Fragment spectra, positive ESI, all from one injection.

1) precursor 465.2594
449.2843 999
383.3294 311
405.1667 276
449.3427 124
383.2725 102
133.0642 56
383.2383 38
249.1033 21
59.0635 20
Best ion formula, uncertain: C24H42KO6+. This ion alone may not settle the call. Some main peaks are unassigned, so the spectrum may be mixed. Retention 1.3 min.

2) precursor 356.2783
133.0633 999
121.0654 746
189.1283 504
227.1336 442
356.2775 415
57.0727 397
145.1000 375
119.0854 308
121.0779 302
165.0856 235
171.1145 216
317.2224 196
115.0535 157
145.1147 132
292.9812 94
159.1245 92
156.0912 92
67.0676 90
Fragments with one fitting formula: 121.0654 C8H9O+, 119.0854 C9H11+, 115.0535 C9H7+. Retention 1.3 min.

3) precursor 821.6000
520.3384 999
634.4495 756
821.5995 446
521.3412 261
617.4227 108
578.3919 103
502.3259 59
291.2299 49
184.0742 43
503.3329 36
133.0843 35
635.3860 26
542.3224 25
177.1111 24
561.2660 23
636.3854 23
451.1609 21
Fragments: 520.3384 C26H51NO7P+, 184.0742 C5H15NO4P+. A weak lead: PS 37:1, C43H82NO10P, [M+NH4]+. Retention 1.4 min.

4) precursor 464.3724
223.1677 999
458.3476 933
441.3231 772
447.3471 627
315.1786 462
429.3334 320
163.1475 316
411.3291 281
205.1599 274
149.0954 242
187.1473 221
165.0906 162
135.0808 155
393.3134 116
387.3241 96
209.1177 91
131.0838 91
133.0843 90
Neutral losses: NH3 to 447.3471. Fragments with one fitting formula: 163.1475 C12H19+, 135.0808 C9H11O+. Retention 1.6 min.

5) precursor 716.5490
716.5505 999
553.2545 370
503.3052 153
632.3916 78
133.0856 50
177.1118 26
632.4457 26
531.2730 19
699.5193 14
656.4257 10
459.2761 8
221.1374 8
Best ion formula, uncertain: C36H78NO12+. This scan alone may not settle the call. Retention 2.2 min.

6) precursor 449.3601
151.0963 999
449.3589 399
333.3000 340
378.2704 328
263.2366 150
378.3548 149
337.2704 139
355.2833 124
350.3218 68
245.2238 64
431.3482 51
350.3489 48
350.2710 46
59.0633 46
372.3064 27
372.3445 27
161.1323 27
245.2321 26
Fragment formulas: 333.3000 C19H41O4+, 263.2366 C18H31O+, 151.0963 C6H15O4+. Best ion formula, uncertain: C28H49O4+. Retention 2.3 min.
Candidates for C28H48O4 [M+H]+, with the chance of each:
  11% Typhasterol, CC(C)C(C)C(O)C(O)C(C)C1CCC2C3CC(=O)C4CC(O)CCC4(C)C3CCC12C
  4% C=C(CCC(C)C1CCC2C3CC(O)C4(O)CC(O)CC(O)C4(C)C3CCC12C)C(C)C
  85% other

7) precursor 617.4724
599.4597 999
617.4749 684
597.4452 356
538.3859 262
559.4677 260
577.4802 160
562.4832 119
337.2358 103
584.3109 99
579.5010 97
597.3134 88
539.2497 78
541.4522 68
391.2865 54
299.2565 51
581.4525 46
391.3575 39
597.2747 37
Tentative formulas, best first: C33H65N2O8+ 0.57. The first would be C33H64N2O8 as [M+H]+. Assuming C33H65N2O8+: peaks explained: 599.4597 C33H63N2O7+, 581.4525 C33H61N2O6+, 559.4677 C31H63N2O6+, 337.2358 C20H33O4+, 299.2565 C18H35O3+. Retention 3.0 min.

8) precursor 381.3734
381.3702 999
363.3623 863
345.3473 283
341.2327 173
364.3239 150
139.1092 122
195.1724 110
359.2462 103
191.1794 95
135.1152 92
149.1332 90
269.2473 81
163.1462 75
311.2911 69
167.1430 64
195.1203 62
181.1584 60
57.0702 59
Neutral losses: H2O to 363.3623. Fragments with one fitting formula: 149.1332 C11H17+, 57.0702 C4H9+. Retention 3.3 min.

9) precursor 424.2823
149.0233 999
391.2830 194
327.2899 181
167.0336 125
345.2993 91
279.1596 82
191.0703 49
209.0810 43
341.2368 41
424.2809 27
Tentative formulas, best first: C20H43NO6P+ 0.15. Retention 3.4 min.

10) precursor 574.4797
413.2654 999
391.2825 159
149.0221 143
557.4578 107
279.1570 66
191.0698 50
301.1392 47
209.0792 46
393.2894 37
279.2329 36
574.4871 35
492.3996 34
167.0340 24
Best ion formula, uncertain: C36H64NO4+. This scan alone may not settle the call. Some main peaks are unassigned, so the spectrum may be mixed. Retention 3.5 min.

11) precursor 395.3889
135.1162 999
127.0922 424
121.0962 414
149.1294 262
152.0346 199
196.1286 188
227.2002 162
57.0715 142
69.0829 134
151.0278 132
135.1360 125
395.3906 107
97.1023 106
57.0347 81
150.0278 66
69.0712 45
Fragments with one fitting formula: 135.1162 C10H15+, 121.0962 C4H13N2O2+. Retention 3.7 min.

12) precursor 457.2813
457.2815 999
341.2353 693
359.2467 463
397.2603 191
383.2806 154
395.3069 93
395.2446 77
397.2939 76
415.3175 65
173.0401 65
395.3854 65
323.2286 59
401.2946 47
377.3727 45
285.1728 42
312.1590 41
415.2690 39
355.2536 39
Neutral losses: C2H4O2 to 397.2603, C2H2O3 to 383.2806. Retention 3.7 min.

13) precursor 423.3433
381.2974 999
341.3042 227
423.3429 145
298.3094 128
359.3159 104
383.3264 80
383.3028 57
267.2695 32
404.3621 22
Neutral losses: C3H6 to 381.2974. Fragment formulas: 381.2974 C21H42NaO4+, 359.3159 C21H43O4+, 341.3042 C21H41O3+. Best ion formula, uncertain: C24H48NaO4+. Retention 3.7 min.

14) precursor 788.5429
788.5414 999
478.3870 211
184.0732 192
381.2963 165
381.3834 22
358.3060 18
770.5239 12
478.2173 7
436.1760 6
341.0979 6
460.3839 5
Best ion formula, uncertain: C42H79NO10P+. Class: Glycerophospholipids. This scan alone may not settle the call. Retention 3.9 min.

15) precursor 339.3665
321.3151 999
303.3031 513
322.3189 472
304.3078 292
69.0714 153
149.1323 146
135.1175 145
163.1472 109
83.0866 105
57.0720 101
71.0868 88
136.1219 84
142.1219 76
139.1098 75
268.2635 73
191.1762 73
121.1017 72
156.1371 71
Fragments with one fitting formula: 135.1175 C10H15+, 121.1017 C9H13+. Retention 4.5 min.

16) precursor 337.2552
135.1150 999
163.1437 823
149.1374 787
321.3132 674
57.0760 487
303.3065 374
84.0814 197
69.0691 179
Fragments with one fitting formula: 163.1437 C7H19N2O2+, 84.0814 C5H10N+, 69.0691 C5H9+. Retention 4.6 min.

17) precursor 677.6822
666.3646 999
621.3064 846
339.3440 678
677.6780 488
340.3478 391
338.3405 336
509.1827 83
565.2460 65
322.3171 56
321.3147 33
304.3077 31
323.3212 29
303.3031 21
Best ion formula, uncertain: C44H87N2O2+. What was isolated is the M+2 isotope of that ion. Retention 4.6 min.

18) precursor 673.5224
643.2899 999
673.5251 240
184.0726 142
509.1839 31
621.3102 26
Best ion formula, uncertain: C37H74N2O6P+. Some main peaks are unassigned, so the spectrum may be mixed. Retention 4.7 min.

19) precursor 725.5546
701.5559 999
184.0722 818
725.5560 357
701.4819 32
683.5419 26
Tentative formulas, best first: C39H79N2NaO6P+ 0.22. Retention 5.3 min.

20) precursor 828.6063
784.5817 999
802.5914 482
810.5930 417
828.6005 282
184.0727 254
Best ion formula, uncertain: C46H87NO9P+. This ion alone may not settle the call. Retention 5.3 min.

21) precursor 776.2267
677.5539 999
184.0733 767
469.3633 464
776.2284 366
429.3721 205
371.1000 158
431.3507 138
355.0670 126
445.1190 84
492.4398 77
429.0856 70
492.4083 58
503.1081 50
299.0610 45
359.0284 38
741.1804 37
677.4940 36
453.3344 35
Likely siloxane background ion. This scan alone may not settle the call. Retention 5.5 min.

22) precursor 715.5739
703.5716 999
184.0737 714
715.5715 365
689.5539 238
Likely the lipid SM 35:2;O2 (C40H79N2O6P, [M+H]+). Retention 5.8 min.

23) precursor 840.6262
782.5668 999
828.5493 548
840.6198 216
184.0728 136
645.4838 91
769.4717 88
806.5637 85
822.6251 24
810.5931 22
Best ion formula, uncertain: C47H88N2O8P+. Retention 6.1 min.

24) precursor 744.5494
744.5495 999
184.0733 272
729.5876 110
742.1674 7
Likely formula C41H78NO8P ([M+H]+, ion C41H79NO8P+). Class: Glycerophospholipids. Retention 6.1 min.

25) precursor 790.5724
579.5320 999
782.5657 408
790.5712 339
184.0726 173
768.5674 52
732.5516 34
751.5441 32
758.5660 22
Likely the lipid PC O-38:7 (C46H80NO7P, [M+H]+). This scan alone may not settle the call. Retention 6.3 min.

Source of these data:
Sample origin: Homo sapiens
Study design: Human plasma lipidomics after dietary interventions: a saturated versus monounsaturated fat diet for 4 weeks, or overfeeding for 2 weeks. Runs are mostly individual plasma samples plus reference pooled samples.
Material: plasma
Dataset: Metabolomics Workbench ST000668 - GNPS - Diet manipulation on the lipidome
